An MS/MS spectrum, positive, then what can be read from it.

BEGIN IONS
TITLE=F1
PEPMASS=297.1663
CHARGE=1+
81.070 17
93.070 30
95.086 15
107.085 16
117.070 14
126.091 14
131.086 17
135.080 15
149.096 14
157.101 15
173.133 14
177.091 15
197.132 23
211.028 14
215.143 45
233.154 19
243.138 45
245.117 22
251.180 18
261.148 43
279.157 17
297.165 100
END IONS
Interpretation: Precursor loses H2O to 279.157. Fragments with one fitting formula: 173.133 C13H17+, 157.101 C12H13+, 131.086 C10H11+, 117.070 C9H9+, 107.085 C8H11+, 95.086 C7H11+, 93.070 C7H9+, 81.070 C6H9+. tR 2.6 min.

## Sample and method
Sample origin: Rattus norvegicus
MS platform: Q Exactive
Preparation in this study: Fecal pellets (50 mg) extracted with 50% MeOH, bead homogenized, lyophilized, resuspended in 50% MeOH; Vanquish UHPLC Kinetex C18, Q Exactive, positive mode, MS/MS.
Sample metadata: material: feces
Study: ONR RatStudy
